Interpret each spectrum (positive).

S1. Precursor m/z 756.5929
337.3358 55
364.3220 326 C23H42NO2+
365.3705 343
390.3547 104
392.3528 999 C25H46NO2+
393.3954 156
420.3865 248 C27H50NO2+
712.6392 82
713.6530 41
738.6483 213
Call: Tentative composition C43H83NO7P+. This scan alone may not settle the call. Confidence 0.79. Observed at 1407 s.

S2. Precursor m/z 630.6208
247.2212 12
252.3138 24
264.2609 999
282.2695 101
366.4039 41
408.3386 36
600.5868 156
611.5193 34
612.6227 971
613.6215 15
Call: Tentative composition C42H80NO2+. Some main peaks are unassigned, so the spectrum may be mixed. Observed at 1420 s.

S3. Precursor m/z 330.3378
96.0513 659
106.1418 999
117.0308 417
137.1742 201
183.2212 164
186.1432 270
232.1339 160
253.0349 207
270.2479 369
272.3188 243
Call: Tentative composition C20H44NO2+. Some main peaks are unassigned, so the spectrum may be mixed. Observed at 1415 s.

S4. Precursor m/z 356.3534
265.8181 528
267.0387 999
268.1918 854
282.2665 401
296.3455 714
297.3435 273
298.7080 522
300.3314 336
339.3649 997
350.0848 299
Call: Ion formula C22H46NO2+; adduct and structure open. Some main peaks are unassigned, so the spectrum may be mixed. Observed at 1458 s.

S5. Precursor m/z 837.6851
92.9659 131
93.0772 29
146.9823 123 C2H5NaO4P+
614.6243 21
632.6359 25
654.6183 999 C42H81NNaO2+
778.6113 466 C44H86NNaO6P+ (C3H9N lost)
837.6907 583 C47H95N2NaO6P+ (precursor)
Call: Likely the lipid SM 42:1;O2 (C47H95N2O6P, [M+Na]+). Confidence 0.82. Observed at 1475 s.

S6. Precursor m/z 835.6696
652.6569 54
776.6694 999 C46H92NNaO4P+ (CHNO2 lost)
777.2869 397
Call: Likely the lipid SM 42:2;O2 (C47H93N2O6P, [M+Na]+). This scan alone may not settle the call. Confidence 0.89. Observed at 1420 s.

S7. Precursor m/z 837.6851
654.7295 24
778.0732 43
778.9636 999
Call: Ion formula C47H95N2NaO6P+; adduct and structure open. This scan alone may not settle the call. Observed at 1475 s.

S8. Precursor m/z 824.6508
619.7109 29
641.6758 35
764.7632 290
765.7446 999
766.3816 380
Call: Tentative composition C46H92NNaO7P+. This ion alone may not settle the call. Some main peaks are unassigned, so the spectrum may be mixed. Observed at 1449 s.

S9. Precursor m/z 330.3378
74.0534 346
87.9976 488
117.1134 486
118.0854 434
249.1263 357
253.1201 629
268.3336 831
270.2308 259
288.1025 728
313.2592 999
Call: Tentative composition C20H44NO2+. Some main peaks are unassigned, so the spectrum may be mixed. Observed at 1471 s.

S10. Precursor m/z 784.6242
339.3256 170
364.3270 195
390.3474 696
395.4146 251
418.3699 100 C27H48NO2+
421.4116 131
446.3936 999
474.4304 217
740.6891 97
766.6761 294
Call: Tentative composition C45H87NO7P+. This scan alone may not settle the call. Confidence 0.75. Observed at 1447 s.

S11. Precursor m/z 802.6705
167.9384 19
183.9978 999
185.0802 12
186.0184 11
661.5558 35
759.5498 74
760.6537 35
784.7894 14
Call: Ion formula C46H93NO7P+; adduct and structure open. This scan alone may not settle the call. Observed at 1454 s.

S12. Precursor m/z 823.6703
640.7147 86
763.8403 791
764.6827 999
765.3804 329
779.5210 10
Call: Ion formula C46H93N2NaO6P+; adduct and structure open. This scan alone may not settle the call. Some main peaks are unassigned, so the spectrum may be mixed. Observed at 1438 s.

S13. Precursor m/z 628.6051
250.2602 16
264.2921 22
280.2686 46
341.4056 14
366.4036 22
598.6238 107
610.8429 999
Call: Ion formula C42H78NO2+; adduct and structure open. This scan alone may not settle the call. Some main peaks are unassigned, so the spectrum may be mixed. Observed at 1428 s.

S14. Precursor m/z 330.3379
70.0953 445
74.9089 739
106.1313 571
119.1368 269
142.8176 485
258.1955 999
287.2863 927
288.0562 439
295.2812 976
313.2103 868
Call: Tentative composition C20H44NO2+. Some main peaks are unassigned, so the spectrum may be mixed. Observed at 1446 s.

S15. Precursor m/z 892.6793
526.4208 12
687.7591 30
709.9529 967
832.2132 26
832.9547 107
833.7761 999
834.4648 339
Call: Ion formula C50H96NNaO8P+; adduct and structure open. This scan alone may not settle the call. Some main peaks are unassigned, so the spectrum may be mixed. Observed at 1459 s.

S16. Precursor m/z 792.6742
252.2700 127 C17H34N+
264.2699 999 C18H34N+
265.2733 82
266.2851 14
282.2805 130 C18H36NO+
283.2839 11
600.6108 14
612.6109 26
614.6266 41 C42H80NO+
630.6215 26
Call: Likely the lipid HexCer 42:2;O2 (C48H91NO8, [M+H-H2O]+). Confidence 0.82. Observed at 1418 s.

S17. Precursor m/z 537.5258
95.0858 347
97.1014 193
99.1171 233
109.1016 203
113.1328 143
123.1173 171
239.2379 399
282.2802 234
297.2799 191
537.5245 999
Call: Small ions: 123.1173 C9H15+, 113.1328 C8H17+, 109.1016 C8H13+, 99.1171 C7H15+, 97.1014 C7H13+, 95.0858 C7H11+. Formula: undetermined. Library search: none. Observed at 1473 s.

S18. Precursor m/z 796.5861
120.9667 600
145.9986 52 C2H6NNaO3P+
164.0092 999 C2H8NNaO4P+
184.0743 139
441.2400 74 C21H39NaO6P+
471.2868 37
633.5850 839 C41H77O4+
655.5670 805 C41H76NaO4+
753.5440 174 C41H79NaO8P+ (C2H5N lost)
796.5807 159 C43H84NNaO8P+ (precursor)
Call: Tentative composition C43H84NNaO8P+. Confidence 0.71. Observed at 1416 s.

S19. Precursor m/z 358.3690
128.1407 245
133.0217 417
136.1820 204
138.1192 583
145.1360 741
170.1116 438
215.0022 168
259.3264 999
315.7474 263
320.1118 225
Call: Tentative composition C22H48NO2+. Observed at 1443 s.

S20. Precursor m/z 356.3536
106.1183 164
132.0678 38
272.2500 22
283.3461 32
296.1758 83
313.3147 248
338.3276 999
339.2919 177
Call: Ion formula C22H46NO2+; adduct and structure open. Some main peaks are unassigned, so the spectrum may be mixed. Observed at 1450 s.

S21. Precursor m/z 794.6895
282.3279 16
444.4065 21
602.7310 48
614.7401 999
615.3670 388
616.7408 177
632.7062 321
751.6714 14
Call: Tentative composition C48H92NO7+. Some main peaks are unassigned, so the spectrum may be mixed. Observed at 1476 s.

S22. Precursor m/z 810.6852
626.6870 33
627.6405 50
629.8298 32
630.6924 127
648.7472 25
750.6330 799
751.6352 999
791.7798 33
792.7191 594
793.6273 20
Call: A weak lead: HexCer 42:1;O3, C48H93NO9, [M+H-H2O]+. Observed at 1418 s.

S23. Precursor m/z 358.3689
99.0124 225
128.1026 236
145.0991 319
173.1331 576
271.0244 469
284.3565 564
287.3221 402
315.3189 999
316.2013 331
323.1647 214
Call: Tentative composition C22H48NO2+. Observed at 1457 s.

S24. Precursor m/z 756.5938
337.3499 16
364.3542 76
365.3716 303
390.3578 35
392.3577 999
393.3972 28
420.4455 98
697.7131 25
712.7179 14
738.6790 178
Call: Tentative composition C43H83NO7P+. This scan alone may not settle the call. Confidence 0.80. Observed at 1416 s.

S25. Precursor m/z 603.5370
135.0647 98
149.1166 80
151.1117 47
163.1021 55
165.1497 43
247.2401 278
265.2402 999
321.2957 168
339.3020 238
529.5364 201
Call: Tentative composition C39H71O4+. This scan alone may not settle the call. Some main peaks are unassigned, so the spectrum may be mixed. Observed at 1413 s.

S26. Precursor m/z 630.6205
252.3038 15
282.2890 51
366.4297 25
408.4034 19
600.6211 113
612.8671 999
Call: Reads as inorganic or metal-containing ion. Confidence 0.80. Observed at 1476 s.

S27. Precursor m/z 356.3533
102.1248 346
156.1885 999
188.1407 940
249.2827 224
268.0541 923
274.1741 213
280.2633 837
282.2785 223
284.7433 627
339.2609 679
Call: Ion formula C22H46NO2+; adduct and structure open. Observed at 1432 s.

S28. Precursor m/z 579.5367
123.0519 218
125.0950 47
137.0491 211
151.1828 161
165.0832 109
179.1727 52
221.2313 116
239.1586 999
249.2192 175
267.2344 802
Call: Tentative composition C37H71O4+. Observed at 1462 s.

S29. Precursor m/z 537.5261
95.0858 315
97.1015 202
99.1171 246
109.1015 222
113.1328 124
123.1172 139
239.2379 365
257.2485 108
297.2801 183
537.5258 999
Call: Formula candidates: C35H69O3+, score 0.89. The first would be C35H68O3 as [M+H]+. Assuming C35H69O3+: fragment formulas: 297.2801 C19H37O2+, 257.2485 C16H33O2+, 239.2379 C16H31O+, 123.1172 C9H15+, 113.1328 C8H17+, 109.1015 C8H13+, 99.1171 C7H15+, 97.1015 C7H13+, 95.0858 C7H11+. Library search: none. Observed at 1463 s.

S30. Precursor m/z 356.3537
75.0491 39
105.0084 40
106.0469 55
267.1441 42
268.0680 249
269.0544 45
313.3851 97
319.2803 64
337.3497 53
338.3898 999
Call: Ion formula C22H46NO2+; adduct and structure open. Some main peaks are unassigned, so the spectrum may be mixed. Observed at 1424 s.

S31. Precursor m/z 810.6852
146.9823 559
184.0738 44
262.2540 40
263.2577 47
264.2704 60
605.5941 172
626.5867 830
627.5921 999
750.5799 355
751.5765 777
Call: Tentative composition C48H92NO8+. Observed at 1417 s.

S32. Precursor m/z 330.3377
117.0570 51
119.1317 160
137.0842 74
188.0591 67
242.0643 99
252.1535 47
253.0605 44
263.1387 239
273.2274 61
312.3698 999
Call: Tentative composition C20H44NO2+. Some main peaks are unassigned, so the spectrum may be mixed. Observed at 1455 s.

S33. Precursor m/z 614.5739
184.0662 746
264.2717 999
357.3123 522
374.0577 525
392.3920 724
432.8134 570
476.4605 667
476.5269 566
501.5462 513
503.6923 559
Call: Tentative composition C37H76NO5+. This scan alone may not settle the call. Observed at 1464 s.

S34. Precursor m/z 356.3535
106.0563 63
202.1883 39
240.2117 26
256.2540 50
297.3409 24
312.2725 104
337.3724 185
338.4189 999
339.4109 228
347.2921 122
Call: Tentative composition C22H46NO2+. Some main peaks are unassigned, so the spectrum may be mixed. Observed at 1468 s.

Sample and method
Sample origin: Homo sapiens
Acquired on: LTQ Orbitrap Velos
This injection: time: 48 h; material: cells; treatment: viral protein NSP13 plasmid; strain: HEK293T
Project: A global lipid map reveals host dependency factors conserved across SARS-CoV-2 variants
